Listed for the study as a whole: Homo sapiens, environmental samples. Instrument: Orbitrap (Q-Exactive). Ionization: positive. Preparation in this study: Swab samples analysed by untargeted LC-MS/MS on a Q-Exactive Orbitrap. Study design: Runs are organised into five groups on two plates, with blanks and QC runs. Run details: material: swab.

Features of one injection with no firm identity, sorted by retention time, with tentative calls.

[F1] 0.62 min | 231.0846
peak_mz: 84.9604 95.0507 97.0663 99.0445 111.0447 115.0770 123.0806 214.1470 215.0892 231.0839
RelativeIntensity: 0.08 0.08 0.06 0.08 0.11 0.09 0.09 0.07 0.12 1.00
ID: Ion formula probably C8H16NaO6+. Another ion of the same compound would help confirm this.

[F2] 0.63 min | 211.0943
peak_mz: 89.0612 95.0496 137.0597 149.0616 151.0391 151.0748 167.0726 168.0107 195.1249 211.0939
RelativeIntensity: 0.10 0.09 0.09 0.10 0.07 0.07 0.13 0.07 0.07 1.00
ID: Ion formula probably C9H16NaO4+. This scan alone may not settle the call.

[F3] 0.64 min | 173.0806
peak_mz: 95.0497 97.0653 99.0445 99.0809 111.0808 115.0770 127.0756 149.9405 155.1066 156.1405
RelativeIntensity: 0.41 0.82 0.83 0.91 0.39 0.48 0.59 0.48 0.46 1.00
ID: Ion formula C8H13O4+; adduct and structure open.
Assigned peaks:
m/z 127.0756 C7H11O2+ (CH2O2 lost)
m/z 111.0808 C7H11O+ (CH2O3 lost)
m/z 99.0809 C6H11O+ (C2H2O3 lost)
m/z 99.0445 C5H7O2+ (C3H6O2 lost)
m/z 97.0653 C6H9O+ (C2H4O3 lost)
m/z 95.0497 C6H7O+ (C2H6O3 lost)
